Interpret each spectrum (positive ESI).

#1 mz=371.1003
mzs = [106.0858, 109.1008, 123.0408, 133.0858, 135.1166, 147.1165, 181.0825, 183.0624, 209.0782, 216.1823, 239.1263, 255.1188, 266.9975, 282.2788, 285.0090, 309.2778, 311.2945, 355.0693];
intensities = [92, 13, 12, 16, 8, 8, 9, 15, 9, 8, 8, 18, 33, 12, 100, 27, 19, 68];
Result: Likely siloxane background ion. This scan alone may not settle the call. Estimated probability 0.93. RT = 8.8 min

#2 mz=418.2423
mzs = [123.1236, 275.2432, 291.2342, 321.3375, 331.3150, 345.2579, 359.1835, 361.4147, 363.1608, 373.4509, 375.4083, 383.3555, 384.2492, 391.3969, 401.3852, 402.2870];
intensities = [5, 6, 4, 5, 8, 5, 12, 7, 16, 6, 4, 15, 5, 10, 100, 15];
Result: Best ion formula, uncertain: C20H36NO8+. This scan alone may not settle the call. Some main peaks are unassigned, so the spectrum may be mixed. RT = 8.6 min

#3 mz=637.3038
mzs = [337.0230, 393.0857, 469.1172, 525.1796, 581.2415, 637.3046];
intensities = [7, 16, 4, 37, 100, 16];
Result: Tentatively CC(C)(C)c1ccc(OP2(=O)OCC3(CO2)COP(=O)(Oc2ccc(C(C)(C)C)cc2C(C)(C)C)OC3)c(C(C)(C)C)c1 (C33H50O8P2, [M+H]+). This scan alone may not settle the call. Estimated probability 0.57. RT = 8.4 min.
Chance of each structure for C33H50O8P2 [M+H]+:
  CC(C)(C)c1ccc(OP2(=O)OCC3(CO2)COP(=O)(Oc2ccc(C(C)(C)C)cc2C(C)(C)C)OC3)c(C(C)(C)C)c1: 0.57
  not listed: 0.43
Fragment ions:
  337.0230: C11H15O8P2+
  393.0857: C15H23O8P2+
  469.1172: C21H27O8P2+
  525.1796: C25H35O8P2+
  581.2415: C29H43O8P2+ loss of C4H8
  637.3046: C33H51O8P2+ (precursor)

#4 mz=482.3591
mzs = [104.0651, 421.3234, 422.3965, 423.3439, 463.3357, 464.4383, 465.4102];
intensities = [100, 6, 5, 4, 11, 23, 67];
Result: Composition C24H53NO6P+; not identified further. This scan alone may not settle the call. Some main peaks are unassigned, so the spectrum may be mixed. RT = 8.4 min

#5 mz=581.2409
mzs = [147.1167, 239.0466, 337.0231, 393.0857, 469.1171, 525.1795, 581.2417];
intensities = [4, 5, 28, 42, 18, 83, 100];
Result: Precursor loses C4H8 to 525.1795. Low-mass fragments fit 147.1167 C11H15+. Formula candidates: C29H43O8P2+ (100% of fragment height). RT = 8.0 min

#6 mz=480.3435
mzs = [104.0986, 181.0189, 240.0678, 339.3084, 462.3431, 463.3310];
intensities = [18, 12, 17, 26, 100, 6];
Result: Best ion formula, uncertain: C24H51NO6P+. This scan alone may not settle the call. RT = 8.2 min

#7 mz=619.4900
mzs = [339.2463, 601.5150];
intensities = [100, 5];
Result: Best ion formula, uncertain: C36H68NaO6+. This scan alone may not settle the call. RT = 9.4 min

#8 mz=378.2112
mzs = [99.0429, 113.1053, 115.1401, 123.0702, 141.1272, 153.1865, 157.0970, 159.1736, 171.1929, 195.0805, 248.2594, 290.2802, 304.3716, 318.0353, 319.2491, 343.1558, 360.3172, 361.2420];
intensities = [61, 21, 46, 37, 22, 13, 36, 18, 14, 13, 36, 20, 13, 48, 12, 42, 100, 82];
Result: Low-mass fragments fit 159.1736 C10H23O+, 157.0970 C7H13N2O2+, 141.1272 C9H17O+. RT = 8.7 min

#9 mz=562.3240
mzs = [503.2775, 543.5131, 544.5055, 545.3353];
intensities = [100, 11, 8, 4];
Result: Tentatively the lipid LPC 18:0 (C26H54NO7P, [M+K]+). This scan alone may not settle the call. Estimated probability 0.53. RT = 9.2 min

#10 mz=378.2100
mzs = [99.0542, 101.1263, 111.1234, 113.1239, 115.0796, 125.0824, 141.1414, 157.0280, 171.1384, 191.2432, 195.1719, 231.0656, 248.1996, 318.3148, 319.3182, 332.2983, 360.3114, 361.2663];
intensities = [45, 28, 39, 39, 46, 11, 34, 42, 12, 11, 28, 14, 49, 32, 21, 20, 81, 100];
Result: Best ion formula, uncertain: C17H32NO8+. This scan alone may not settle the call. RT = 8.1 min

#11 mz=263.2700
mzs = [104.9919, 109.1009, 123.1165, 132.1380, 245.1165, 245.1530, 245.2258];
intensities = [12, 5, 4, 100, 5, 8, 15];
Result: Best ion formula, uncertain: C14H35N2O2+. Estimated probability 0.74. RT = 8.9 min.
Fragment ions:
  109.1009: C8H13+
  123.1165: C9H15+
  132.1380: C7H18NO+

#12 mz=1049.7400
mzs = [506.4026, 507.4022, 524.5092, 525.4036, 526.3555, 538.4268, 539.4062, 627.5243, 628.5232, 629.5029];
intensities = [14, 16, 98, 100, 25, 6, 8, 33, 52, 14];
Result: Best ion formula, uncertain: C52H109N2O14P2+. What was isolated is the M+2 isotope of that ion. RT = 9.2 min

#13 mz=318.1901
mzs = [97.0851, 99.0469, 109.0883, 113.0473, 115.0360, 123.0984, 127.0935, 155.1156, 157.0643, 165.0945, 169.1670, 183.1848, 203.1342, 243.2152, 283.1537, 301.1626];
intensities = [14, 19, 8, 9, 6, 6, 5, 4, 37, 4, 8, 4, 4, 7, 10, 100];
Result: Ion C15H28NO6+, likely [M+NH4]+ of C15H24O6; structure open. This scan alone may not settle the call. Estimated probability 0.84. RT = 8.4 min.
Chance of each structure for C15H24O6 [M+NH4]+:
  CC=COC1C(C2COC(C)(C)O2)OC2OC(C)(C)OC21: 0.10
  not listed: 0.90
Fragment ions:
  157.0643: C11H9O+
  283.1537: C15H23O5+ loss of H2O + NH3
  301.1626: C15H25O6+ loss of NH3

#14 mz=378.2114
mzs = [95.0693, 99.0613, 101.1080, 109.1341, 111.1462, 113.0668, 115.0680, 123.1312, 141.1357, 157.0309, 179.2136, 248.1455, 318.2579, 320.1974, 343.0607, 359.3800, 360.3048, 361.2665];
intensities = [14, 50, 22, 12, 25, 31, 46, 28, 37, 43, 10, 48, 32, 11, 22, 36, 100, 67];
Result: Unassigned. RT = 9.1 min

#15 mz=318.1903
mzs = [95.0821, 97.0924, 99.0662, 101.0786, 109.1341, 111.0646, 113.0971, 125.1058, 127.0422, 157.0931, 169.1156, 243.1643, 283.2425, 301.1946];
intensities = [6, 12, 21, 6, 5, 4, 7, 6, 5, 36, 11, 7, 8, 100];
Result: Composition C15H28NO6+; not identified further. This scan alone may not settle the call. Some main peaks are unassigned, so the spectrum may be mixed. RT = 9.0 min

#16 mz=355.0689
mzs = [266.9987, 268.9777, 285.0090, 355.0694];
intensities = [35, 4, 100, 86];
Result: Likely siloxane background ion. Estimated probability 0.95. RT = 8.8 min

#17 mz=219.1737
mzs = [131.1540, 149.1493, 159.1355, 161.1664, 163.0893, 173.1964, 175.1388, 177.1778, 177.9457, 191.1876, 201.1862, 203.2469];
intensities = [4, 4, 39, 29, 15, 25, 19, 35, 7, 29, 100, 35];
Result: Best ion formula, uncertain: C15H23O+. This scan alone may not settle the call. Some main peaks are unassigned, so the spectrum may be mixed. RT = 9.3 min

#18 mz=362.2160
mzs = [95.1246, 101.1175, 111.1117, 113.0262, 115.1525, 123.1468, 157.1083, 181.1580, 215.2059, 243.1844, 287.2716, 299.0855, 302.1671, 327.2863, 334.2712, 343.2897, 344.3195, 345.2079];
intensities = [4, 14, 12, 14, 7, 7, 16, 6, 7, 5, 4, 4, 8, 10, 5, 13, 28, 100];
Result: Composition C17H32NO7+; not identified further. This scan alone may not settle the call. RT = 9.4 min

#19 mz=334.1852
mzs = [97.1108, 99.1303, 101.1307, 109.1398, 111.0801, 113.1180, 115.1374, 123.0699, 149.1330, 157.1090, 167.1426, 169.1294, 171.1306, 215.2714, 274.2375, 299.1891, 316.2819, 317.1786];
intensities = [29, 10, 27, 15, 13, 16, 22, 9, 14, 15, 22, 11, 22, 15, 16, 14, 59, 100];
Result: Low-mass fragments fit 167.1426 C11H19O+, 111.0801 C7H11O+. RT = 8.2 min

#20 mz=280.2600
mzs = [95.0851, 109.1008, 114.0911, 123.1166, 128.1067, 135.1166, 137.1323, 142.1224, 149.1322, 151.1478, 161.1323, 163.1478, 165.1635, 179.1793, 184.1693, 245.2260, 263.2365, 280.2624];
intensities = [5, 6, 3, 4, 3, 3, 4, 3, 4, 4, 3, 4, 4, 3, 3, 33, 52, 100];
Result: Best ion formula, uncertain: C18H34NO+. Estimated probability 0.76. RT = 8.6 min.
Fragment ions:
  95.0851: C7H11+
  109.1008: C8H13+
  114.0911: C6H12NO+
  123.1166: C9H15+
  128.1067: C7H14NO+
  135.1166: C10H15+
  137.1323: C10H17+
  142.1224: C8H16NO+
  149.1322: C11H17+
  151.1478: C11H19+
  163.1478: C12H19+
  165.1635: C12H21+
  179.1793: C13H23+
  184.1693: C11H22NO+ loss of C7H12
  245.2260: C18H29+ loss of H2O + NH3
  263.2365: C18H31O+ loss of NH3
  280.2624: C18H34NO+ (precursor)

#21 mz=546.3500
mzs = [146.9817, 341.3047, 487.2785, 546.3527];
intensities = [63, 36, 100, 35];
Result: Probably LPC 18:0, C26H54NO7P, as [M+Na]+. Estimated probability 0.74. RT = 8.8 min.
Fragment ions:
  146.9817: C2H5NaO4P+
  341.3047: C21H41O3+
  487.2785: C23H45NaO7P+ loss of C3H9N
  546.3527: C26H54NNaO7P+ (precursor)

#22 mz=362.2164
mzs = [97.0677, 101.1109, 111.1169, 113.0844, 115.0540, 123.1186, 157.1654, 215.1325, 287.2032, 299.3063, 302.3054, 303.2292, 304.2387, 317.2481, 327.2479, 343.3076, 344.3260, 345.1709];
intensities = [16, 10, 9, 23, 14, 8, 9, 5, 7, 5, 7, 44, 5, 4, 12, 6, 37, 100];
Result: Composition C17H32NO7+; not identified further. This scan alone may not settle the call. RT = 8.3 min

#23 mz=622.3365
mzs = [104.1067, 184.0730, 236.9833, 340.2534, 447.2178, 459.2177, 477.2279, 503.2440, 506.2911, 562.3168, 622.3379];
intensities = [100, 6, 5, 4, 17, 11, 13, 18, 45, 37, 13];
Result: Precursor loses C2H4O2 to 562.3168. Low-mass fragments fit 104.1067 C5H14NO+. Possible markers: 104.1067 (choline). RT = 9.2 min

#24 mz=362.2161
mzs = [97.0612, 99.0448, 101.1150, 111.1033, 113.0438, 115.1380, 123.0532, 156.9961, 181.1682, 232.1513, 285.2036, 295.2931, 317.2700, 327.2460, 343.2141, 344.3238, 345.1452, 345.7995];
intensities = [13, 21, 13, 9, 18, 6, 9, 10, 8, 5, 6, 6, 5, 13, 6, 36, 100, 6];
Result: Composition C17H32NO7+; not identified further. This scan alone may not settle the call. RT = 8.7 min

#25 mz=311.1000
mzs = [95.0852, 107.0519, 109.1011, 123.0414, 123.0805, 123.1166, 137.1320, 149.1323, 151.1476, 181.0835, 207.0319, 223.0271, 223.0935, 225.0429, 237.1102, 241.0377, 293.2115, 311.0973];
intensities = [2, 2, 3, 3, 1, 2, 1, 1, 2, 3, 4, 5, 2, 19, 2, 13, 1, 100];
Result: Low-mass fragments fit 123.0805 C8H11O+, 109.1011 C8H13+, 95.0852 C7H11+. RT = 8.4 min

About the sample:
Acquired on: LTQ Velos ETD
Method: LC-MS/MS lipidomics, positive mode
Run type: pooled QC
Data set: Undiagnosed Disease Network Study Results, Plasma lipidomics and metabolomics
